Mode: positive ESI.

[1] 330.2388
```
136.075/100.0 (C8H10NO+ (C8H22N2O3 lost))
119.049/27.3 (C8H7O+)
86.096/26.0 (C5H12N+)
173.129/19.5
72.082/19.2 (C4H10N+)
132.103/18.9
91.055/18.0 (C7H7+)
185.164/12.0 (C10H21N2O+ (C6H11NO3 lost))
116.071/11.6 (C5H10NO2+)
233.150/11.6 (C10H21N2O4+ (C6H11N lost))
120.081/10.1 (C8H10N+)
128.106/10.1
84.082/7.7
159.093/7.6 (C10H11N2+ (C6H21NO4 lost))
```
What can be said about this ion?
Ion C16H32N3O4+, likely [M+H]+ of C16H31N3O4; structure open. This scan alone may not settle the call. Retention time: 2.9 min.
Ranked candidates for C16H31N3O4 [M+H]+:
Leu-Val-Val, CC(C)CC(N)C(=O)NC(C(=O)NC(C(=O)O)C(C)C)C(C)C: 10%
Ile-Val-Val, CCC(C)C(N)C(=O)NC(C(=O)NC(C(=O)O)C(C)C)C(C)C: 5%
Val-Ile-Val, CCC(C)C(NC(=O)C(N)C(C)C)C(=O)NC(C(=O)O)C(C)C: 4%
Val-Leu-Val, CC(C)CC(NC(=O)C(N)C(C)C)C(=O)NC(C(=O)O)C(C)C: 3%
none of these: 78%

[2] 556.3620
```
166.086/100.0 (C9H12NO2+ (*NC(Cc1ccccc1)C(=O)O))
337.252/89.5 (C24H33O+)
502.330/60.2 (C30H46O6+•)
120.082/48.0
518.201/31.8
319.242/29.4 (C24H31+)
209.132/24.3 (C16H17+)
199.146/20.8
503.330/19.8
338.257/16.6
213.165/15.8 (C16H21+)
167.090/12.7
320.244/12.7
223.146/12.6
```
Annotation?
[M+H]+ of C33H49NO6, probably Phe-CA, CC(CCC(=O)NC(Cc1ccccc1)C(=O)O)C1CCC2C3C(O)CC4CC(O)CCC4(C)C3CC(O)C12C. Class: Steroids and steroid derivatives. Retention time: 5.1 min.
Ranked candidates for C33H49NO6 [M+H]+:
Phe-CA, CC(CCC(=O)NC(Cc1ccccc1)C(=O)O)C1CCC2C3C(O)CC4CC(O)CCC4(C)C3CC(O)C12C: 77%
none of these: 23%

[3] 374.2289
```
173.129/100.0 (C8H17N2O2+)
244.166/62.5 (C11H22N3O3+ (C6H10O3 lost))
86.097/32.0 (C5H12N+)
129.102/31.8 (C6H13N2O+)
128.107/30.3 (C7H14NO+)
147.113/29.1 (C6H15N2O2+)
130.086/20.2 (C6H12NO2+)
101.072/15.1 (C4H9N2O+)
70.065/14.4 (C4H8N+)
174.133/14.3
226.154/13.4
84.045/12.4 (C4H6NO+)
84.081/11.5 (C5H10N+)
245.170/9.4
```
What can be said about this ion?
Ion C17H32N3O6+, likely [M+H]+ of C17H31N3O6; structure open. This scan alone may not settle the call. Retention time: 2.6 min.
Ranked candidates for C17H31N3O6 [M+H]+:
Ile-Ile-Glu, CCC(C)C(N)C(=O)NC(C(=O)NC(CCC(=O)O)C(=O)O)C(C)CC: 13%
Leu-Leu-Glu, CC(C)CC(N)C(=O)NC(CC(C)C)C(=O)NC(CCC(=O)O)C(=O)O: 8%
Ile-Leu-Glu, CCC(C)C(N)C(=O)NC(CC(C)C)C(=O)NC(CCC(=O)O)C(=O)O: 5%
Leu-Ile-Glu, CCC(C)C(NC(=O)C(N)CC(C)C)C(=O)NC(CCC(=O)O)C(=O)O: 4%
none of these: 70%

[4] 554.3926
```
229.154/100.0 (C11H21N2O3+)
199.182/51.7
227.176/46.3 (C12H23N2O2+)
552.228/21.9
86.097/19.7 (C5H12N+)
230.157/16.7
148.001/10.3
120.082/8.3
200.182/8.2
159.095/7.6
233.168/7.6
228.185/7.3
303.174/6.6 (C22H23O+)
328.225/6.3
```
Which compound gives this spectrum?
Tentative composition C28H52N5O6+. This scan alone may not settle the call. Retention time: 4.0 min.

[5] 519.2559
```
202.082/100.0 (C7H12N3O4+)
86.097/47.4 (C5H12N+)
185.055/26.5 (C7H9N2O4+)
205.095/24.5
120.083/21.3
129.101/20.6
173.094/20.4 (C10H11N3+•)
174.088/19.3
157.059/17.8
136.075/15.9 (C8H10NO+)
229.151/15.6
201.125/13.9 (C12H15N3+•)
70.066/13.2 (C4H8N+)
188.072/12.4
```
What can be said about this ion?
Tentative composition C24H35N6O7+. Retention time: 3.4 min.

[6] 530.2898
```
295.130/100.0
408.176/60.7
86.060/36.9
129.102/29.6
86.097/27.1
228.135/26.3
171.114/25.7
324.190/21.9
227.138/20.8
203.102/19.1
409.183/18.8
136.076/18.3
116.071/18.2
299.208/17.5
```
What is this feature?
Low-mass fragments fit 136.076 C8H10NO+, 129.102 C6H13N2O+, 116.071 C5H10NO2+, 86.097 C5H12N+, 86.060 C4H8NO+. Retention time: 2.8 min.

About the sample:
Species: Acinonyx jubatus
Instrument: maXis
Treatment: original diet (Special Beef)
Method: C18 positive ESI maXis
Health: healthy
Material: feces
Project: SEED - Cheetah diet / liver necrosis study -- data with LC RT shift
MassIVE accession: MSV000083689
